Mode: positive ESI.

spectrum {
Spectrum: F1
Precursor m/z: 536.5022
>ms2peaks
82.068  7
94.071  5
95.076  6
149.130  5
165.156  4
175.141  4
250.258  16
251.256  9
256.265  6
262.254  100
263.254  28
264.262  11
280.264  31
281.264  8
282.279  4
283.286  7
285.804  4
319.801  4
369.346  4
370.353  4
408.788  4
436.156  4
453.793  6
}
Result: A weak lead: Cer 34:2;O2, C34H65NO3, [M+H]+. This ion alone may not settle the call. Retention 11.0 min.
Annotated peaks: m/z 256.265 C16H34NO+; m/z 262.254 C18H32N+; m/z 280.264 C18H34NO+; m/z 282.279 C18H36NO+

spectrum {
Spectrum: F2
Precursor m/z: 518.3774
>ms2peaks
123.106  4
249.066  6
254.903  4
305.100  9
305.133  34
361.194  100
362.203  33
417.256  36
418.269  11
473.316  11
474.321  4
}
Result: Mass differences fit C2H7N to 473.316. Candidate ion formulas, none certain: C38H48N+, score 0.10. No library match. Retention 9.4 min.

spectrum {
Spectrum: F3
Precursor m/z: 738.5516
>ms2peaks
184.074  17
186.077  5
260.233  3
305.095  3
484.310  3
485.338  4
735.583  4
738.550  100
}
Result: Likely the lipid PC O-34:5 (C42H76NO7P, [M+H]+). A better scan would help confirm this. Retention 10.3 min.
Annotated peaks: m/z 485.338 C27H50O5P+; m/z 738.550 precursor

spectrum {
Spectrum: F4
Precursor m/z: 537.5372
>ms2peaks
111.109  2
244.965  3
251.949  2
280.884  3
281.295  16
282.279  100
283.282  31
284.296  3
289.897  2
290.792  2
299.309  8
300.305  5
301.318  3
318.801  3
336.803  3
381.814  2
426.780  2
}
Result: Tentatively N-[2-(hexadecanoylamino)ethyl]hexadecanamide, CCCCCCCCCCCCCCCC(=O)NCCNC(=O)CCCCCCCCCCCCCCC or a related isomer (C34H68N2O2, [M+H]+). Likely class: Fatty Acyls. Retention 10.2 min.
Candidates for C34H68N2O2 [M+H]+, with the chance of each: 62% N-[2-(hexadecanoylamino)ethyl]hexadecanamide, CCCCCCCCCCCCCCCC(=O)NCCNC(=O)CCCCCCCCCCCCCCC; 38% other
Annotated peaks: m/z 281.295 C18H37N2+; m/z 282.279 C18H36NO+

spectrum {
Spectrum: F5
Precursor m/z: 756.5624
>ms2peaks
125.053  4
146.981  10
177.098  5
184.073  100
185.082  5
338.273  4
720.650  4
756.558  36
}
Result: A weak lead: PC 34:3, C42H78NO8P, [M+H]+. A better scan would help confirm this. Retention 9.8 min.
Annotated peaks: m/z 184.073 C5H15NO4P+; m/z 185.082 C9H13O4+; m/z 756.558 precursor

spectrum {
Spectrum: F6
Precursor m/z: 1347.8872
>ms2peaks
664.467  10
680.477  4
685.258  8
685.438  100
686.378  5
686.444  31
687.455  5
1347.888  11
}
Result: Best ion formula, uncertain: C84H126NaO8P2+. This ion alone may not settle the call. Much of the strong signal is not assigned to this ion. Retention 11.8 min.

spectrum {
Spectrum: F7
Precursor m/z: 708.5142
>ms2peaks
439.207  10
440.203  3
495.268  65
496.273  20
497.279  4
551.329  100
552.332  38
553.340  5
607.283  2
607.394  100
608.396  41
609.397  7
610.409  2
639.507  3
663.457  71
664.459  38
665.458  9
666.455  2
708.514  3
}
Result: Mass differences fit C2H7N to 663.457. Candidate ion formulas, none certain: C37H75NO9P+, score 0.10. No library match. Retention 11.7 min.

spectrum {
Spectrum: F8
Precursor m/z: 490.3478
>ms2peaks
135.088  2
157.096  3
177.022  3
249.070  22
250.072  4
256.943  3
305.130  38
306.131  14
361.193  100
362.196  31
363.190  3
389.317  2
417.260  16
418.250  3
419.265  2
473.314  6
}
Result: Best ion formula, uncertain: C29H49NO3P+. Retention 9.5 min.
Candidates for C29H45O3P [M+NH4]+, with the chance of each: 24% CC(C)(C)c1ccc(OP(C)(=O)Oc2ccc(C(C)(C)C)cc2C(C)(C)C)c(C(C)(C)C)c1; 7% bis(2,4-ditert-butylphenyl) methyl phosphite, COP(Oc1ccc(C(C)(C)C)cc1C(C)(C)C)Oc1ccc(C(C)(C)C)cc1C(C)(C)C; 69% other
Annotated peaks: m/z 305.130 C17H22O3P+; m/z 361.193 C21H30O3P+; m/z 473.314 C29H46O3P+

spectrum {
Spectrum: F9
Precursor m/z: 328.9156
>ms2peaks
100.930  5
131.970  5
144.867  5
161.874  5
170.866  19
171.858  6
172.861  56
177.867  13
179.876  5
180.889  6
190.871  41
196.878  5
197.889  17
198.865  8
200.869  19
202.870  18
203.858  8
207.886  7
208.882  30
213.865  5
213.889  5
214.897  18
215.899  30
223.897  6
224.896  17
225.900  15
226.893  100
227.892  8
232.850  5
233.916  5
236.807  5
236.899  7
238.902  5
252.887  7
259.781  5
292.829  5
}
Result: Likely inorganic or metal-containing ion. Retention 13.8 min.

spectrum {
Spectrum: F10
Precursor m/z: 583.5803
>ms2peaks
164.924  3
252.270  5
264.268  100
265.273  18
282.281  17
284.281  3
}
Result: A weak lead: Cer 36:1;O2, C36H71NO3, [M+NH4]+. Retention 12.0 min.
Annotated peaks: m/z 252.270 C17H34N+; m/z 264.268 C18H34N+; m/z 282.281 C18H36NO+

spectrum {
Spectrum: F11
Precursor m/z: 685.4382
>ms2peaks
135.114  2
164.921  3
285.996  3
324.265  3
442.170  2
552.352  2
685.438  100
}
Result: Best ion formula, uncertain: C42H63NaO4P+. This ion alone may not settle the call. Retention 11.7 min.

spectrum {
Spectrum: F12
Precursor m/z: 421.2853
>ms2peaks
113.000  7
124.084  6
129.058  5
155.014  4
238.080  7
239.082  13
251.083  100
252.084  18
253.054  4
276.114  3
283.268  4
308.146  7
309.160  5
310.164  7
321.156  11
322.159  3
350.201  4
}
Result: Likely formula C27H36N2O2 ([M+H]+, ion C27H37N2O2+). Retention 10.0 min.
Candidates for C27H36N2O2 [M+H]+, with the chance of each: 13% 1-(2-ethylhexylamino)-4-(pentylamino)anthracene-9,10-dione, CCCCCNc1ccc(NCC(CC)CCCC)c2c1C(=O)c1ccccc1C2=O; 10% CCCCCCCCNc1ccc(NCCCCC)c2c1C(=O)c1ccccc1C2=O (in silico); 77% other
Annotated peaks: m/z 239.082 C14H11N2O2+; m/z 251.083 C15H11N2O2+; m/z 309.160 C19H21N2O2+; m/z 321.156 C20H21N2O2+

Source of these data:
Source: Mus musculus
Mass spectrometer: maXis
Sample metadata: health: healthy; extract: methanol-water (7:3); background: antibiotic treated (ampicillin, vancomycin, neomycin, metronidazole); method: C18 reverse phase, ESI positive, maXis Impact HD; treatment: gavage of phenylalanocholic, leucocholic and tyrosocholic acid mix; material: stomach
Title: Antibiotic Mice All Tissue
MassIVE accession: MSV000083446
